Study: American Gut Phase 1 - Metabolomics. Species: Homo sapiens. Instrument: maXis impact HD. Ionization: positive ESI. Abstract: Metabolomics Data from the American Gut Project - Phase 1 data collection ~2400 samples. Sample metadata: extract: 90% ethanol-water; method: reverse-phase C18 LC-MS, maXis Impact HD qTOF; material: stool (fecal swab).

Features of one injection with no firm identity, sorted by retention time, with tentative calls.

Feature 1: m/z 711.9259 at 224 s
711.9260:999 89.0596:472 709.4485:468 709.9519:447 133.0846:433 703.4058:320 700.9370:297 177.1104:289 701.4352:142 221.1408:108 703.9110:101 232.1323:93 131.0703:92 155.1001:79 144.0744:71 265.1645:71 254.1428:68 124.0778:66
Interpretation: Low-mass fragments fit 131.0703 C6H11O3+, 89.0596 C4H9O2+.

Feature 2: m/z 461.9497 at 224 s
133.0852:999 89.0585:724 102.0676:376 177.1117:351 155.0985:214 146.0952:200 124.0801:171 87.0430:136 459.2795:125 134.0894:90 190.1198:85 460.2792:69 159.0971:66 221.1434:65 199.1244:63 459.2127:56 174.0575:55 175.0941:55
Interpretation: Low-mass fragments fit 146.0952 C10H12N+, 89.0585 C4H9O2+, 87.0430 C4H7O2+.

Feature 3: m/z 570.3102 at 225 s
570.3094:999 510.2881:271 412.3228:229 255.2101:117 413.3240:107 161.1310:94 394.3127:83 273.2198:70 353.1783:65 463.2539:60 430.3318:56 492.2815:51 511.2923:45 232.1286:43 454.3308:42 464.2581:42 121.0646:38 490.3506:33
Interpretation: Likely formula C29H47NO8S ([M+H]+, ion C29H48NO8S+). Class: Steroids and steroid derivatives. This scan alone may not settle the call.
Peaks:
121.0646: C8H9O+
161.1310: C12H17+
255.2101: C19H27+
273.2198: C19H29O+
353.1783: C19H29O4S+
454.3308: C26H48NO3S+
490.3506: C29H48NO5+ loss of SO3
510.2881: C27H44NO6S+ loss of C2H4O2
570.3094: C29H48NO8S+ precursor

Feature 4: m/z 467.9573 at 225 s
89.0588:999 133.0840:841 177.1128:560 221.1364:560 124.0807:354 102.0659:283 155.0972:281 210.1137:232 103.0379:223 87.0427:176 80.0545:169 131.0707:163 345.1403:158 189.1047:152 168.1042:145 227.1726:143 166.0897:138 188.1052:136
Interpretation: Low-mass fragments fit 103.0379 C4H7O3+, 89.0588 C4H9O2+, 87.0427 C4H7O2+.

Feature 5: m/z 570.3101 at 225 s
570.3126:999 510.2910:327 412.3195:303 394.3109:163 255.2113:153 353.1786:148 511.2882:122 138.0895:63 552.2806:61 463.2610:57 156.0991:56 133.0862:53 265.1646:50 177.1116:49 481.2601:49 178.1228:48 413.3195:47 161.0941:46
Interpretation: Unknown.

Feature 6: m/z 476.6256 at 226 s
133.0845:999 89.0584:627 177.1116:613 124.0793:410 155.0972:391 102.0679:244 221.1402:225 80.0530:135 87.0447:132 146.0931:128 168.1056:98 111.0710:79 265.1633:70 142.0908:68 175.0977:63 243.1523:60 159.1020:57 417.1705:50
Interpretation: Low-mass fragments fit 89.0584 C4H9O2+, 87.0447 C4H7O2+.

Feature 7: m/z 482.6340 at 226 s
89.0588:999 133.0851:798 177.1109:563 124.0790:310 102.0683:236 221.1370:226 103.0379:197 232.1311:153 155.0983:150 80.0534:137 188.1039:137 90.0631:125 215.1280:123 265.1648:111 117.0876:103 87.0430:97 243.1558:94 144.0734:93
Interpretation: Low-mass fragments fit 103.0379 C4H7O3+, 89.0588 C4H9O2+, 87.0430 C4H7O2+.

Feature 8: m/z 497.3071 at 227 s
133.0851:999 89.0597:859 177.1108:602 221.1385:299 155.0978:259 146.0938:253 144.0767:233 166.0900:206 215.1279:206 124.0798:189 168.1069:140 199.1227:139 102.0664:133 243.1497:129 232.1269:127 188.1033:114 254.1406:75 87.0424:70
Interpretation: Best ion formula, uncertain: C27H45O8+. This scan alone may not settle the call.
Peaks:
87.0424: C4H7O2+
215.1279: C11H19O4+

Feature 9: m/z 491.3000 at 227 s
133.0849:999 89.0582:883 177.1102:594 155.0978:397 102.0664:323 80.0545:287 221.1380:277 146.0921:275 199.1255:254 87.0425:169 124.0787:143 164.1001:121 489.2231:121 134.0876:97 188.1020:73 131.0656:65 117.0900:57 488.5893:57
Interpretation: Best ion formula, uncertain: C28H43O7+. Another ion of the same compound would help confirm this.
Peaks:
87.0425: C4H7O2+
117.0900: C6H13O2+

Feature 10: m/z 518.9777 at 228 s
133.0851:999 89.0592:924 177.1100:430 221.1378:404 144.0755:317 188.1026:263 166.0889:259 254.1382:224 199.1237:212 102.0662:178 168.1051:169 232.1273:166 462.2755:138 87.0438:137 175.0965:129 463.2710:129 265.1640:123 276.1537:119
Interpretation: Low-mass fragments fit 89.0592 C4H9O2+, 87.0438 C4H7O2+.

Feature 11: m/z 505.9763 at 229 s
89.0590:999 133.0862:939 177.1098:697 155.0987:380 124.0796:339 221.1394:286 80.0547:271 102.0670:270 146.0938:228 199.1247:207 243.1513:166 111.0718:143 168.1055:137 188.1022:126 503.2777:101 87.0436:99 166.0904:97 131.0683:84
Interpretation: Low-mass fragments fit 89.0590 C4H9O2+, 87.0436 C4H7O2+.

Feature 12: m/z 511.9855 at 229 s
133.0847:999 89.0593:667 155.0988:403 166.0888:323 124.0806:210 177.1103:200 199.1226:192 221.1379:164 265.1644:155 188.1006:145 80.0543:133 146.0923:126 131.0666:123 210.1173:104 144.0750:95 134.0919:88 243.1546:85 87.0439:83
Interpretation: Low-mass fragments fit 144.0750 C5H10N3O2+, 89.0593 C4H9O2+, 87.0439 C4H7O2+.

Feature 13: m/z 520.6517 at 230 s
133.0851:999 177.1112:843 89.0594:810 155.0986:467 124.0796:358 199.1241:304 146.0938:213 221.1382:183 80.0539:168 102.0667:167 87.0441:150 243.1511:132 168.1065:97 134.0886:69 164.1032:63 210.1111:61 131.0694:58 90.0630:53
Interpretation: Low-mass fragments fit 89.0594 C4H9O2+, 87.0441 C4H7O2+.

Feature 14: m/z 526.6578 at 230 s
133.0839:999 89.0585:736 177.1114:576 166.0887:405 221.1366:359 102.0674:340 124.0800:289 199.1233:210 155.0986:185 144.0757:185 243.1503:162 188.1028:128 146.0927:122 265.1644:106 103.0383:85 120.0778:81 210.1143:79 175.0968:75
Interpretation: Low-mass fragments fit 103.0383 C4H7O3+, 89.0585 C4H9O2+.

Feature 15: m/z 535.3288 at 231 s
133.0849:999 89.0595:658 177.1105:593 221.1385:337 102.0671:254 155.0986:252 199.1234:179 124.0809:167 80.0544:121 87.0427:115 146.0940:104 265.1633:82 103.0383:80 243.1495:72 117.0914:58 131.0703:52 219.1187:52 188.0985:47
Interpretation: Low-mass fragments fit 131.0703 C6H11O3+, 117.0914 C6H13O2+, 103.0383 C4H7O3+, 89.0595 C4H9O2+, 87.0427 C4H7O2+.

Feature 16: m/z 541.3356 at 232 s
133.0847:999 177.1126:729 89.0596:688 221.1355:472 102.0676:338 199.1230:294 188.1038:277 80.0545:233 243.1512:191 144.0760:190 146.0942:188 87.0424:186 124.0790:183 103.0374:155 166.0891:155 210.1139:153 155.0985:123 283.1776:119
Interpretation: Low-mass fragments fit 103.0374 C4H7O3+, 89.0596 C4H9O2+, 87.0424 C4H7O2+.

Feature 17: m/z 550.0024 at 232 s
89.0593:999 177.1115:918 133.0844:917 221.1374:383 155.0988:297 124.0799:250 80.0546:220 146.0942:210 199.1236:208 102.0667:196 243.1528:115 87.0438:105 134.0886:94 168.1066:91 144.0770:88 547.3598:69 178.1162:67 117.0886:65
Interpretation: Low-mass fragments fit 89.0593 C4H9O2+, 87.0438 C4H7O2+.

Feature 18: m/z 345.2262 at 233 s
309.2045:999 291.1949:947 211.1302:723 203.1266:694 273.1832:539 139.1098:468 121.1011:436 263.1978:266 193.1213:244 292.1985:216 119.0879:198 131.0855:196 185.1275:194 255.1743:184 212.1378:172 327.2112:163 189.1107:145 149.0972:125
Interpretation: Likely formula C18H32O6 ([M+H]+, ion C18H33O6+). Class: Fatty Acyls.
Peaks:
121.1011: C9H13+
131.0855: C10H11+
139.1098: C9H15O+
189.1107: C9H17O4+
203.1266: C10H19O4+
211.1302: C12H19O3+
255.1743: C18H23O+ loss of H10O5
263.1978: C17H27O2+ loss of CH6O4
273.1832: C18H25O2+ loss of H8O4
291.1949: C18H27O3+ loss of 3 H2O
309.2045: C18H29O4+ loss of 2 H2O
Structure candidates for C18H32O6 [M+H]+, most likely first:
delta14-9-PhytoF, CCC(O)C=CC(O)C1CC(O)C(CCCCCCCC(=O)O)O1: 20%
delta10-13-PhytoF, CCC1OC(C(O)C=CC(O)CCCCCCCC(=O)O)CC1O: 16%
delta14-10-PhytoF, CCC(O)C=CC1OC(C(O)CCCCCCCC(=O)O)CC1O: 9%
6-(carboxymethyl)-3-ethyl-9-propylundecanedioic acid, CCCC(CCC(CCC(CC)CC(=O)O)CC(=O)O)CC(=O)O: 3%
none of these: 52%

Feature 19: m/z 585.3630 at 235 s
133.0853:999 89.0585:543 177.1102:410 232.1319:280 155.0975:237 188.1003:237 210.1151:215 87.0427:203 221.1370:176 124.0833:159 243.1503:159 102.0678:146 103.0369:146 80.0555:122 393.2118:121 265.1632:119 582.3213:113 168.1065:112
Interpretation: Low-mass fragments fit 89.0585 C4H9O2+, 87.0427 C4H7O2+.

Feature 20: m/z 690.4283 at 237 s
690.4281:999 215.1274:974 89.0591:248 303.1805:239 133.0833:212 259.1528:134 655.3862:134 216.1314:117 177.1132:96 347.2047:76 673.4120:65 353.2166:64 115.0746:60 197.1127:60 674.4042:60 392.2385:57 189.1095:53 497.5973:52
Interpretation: Best ion formula, uncertain: C31H64NO15+. This scan alone may not settle the call.
Peaks:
89.0591: C4H9O2+
115.0746: C6H11O2+
215.1274: C11H19O4+
259.1528: C13H23O5+
347.2047: C17H31O7+
353.2166: C16H33O8+
655.3862: C31H59O14+ loss of H2O + NH3
690.4281: C31H64NO15+ precursor

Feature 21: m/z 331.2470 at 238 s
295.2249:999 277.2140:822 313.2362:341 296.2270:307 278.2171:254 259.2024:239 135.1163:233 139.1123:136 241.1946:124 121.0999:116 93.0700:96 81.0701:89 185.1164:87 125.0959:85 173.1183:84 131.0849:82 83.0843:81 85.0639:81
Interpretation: Best ion formula, uncertain: C18H35O5+. This scan alone may not settle the call.
Peaks:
81.0701: C6H9+
83.0843: C6H11+
85.0639: C5H9O+
93.0700: C7H9+
121.0999: C9H13+
125.0959: C8H13O+
131.0849: C10H11+
135.1163: C10H15+
185.1164: C10H17O3+
241.1946: C18H25+ loss of H10O5
259.2024: C18H27O+ loss of H8O4
277.2140: C18H29O2+ loss of 3 H2O
295.2249: C18H31O3+ loss of 2 H2O
313.2362: C18H33O4+ loss of H2O

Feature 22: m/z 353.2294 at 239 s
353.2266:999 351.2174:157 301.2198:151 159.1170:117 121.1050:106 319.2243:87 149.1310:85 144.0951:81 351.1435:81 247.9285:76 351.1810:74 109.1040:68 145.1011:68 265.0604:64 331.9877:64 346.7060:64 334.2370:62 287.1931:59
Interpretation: Best ion formula, uncertain: C18H34NaO5+. Another ion of the same compound would help confirm this.

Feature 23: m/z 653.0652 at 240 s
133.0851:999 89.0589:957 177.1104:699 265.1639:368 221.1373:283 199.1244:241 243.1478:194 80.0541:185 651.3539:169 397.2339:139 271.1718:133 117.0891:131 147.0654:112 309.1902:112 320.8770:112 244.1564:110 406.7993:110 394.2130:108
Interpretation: Low-mass fragments fit 89.0589 C4H9O2+.

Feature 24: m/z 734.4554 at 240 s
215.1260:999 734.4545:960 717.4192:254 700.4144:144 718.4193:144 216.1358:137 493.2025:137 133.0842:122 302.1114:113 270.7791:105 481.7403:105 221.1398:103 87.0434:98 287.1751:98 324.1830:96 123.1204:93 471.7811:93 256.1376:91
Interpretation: Likely formula C33H64O16 ([M+NH4]+, ion C33H68NO16+). This scan alone may not settle the call.
Peaks:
87.0434: C4H7O2+
133.0842: C6H13O3+
215.1260: C11H19O4+
216.1358: C14H18NO+
221.1398: C13H19NO2+•
256.1376: C9H22NO7+
302.1114: C17H18O5+•
717.4192: C33H65O16+ loss of NH3
718.4193: C32H64NO16+ loss of CH4
734.4545: C33H68NO16+ precursor
Structure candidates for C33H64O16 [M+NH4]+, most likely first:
O=C(O)CCCCCCCC(=O)OCCOCCOCCOCCOCCOCCOCCOCCOCCOCCOCCOCCO (in silico): 16%
none of these: 84%

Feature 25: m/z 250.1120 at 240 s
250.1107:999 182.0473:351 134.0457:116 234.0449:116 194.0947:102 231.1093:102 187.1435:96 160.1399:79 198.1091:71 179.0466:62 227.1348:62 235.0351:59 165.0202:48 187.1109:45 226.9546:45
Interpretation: Best ion formula, uncertain: C11H16N5S+. This scan alone may not settle the call.
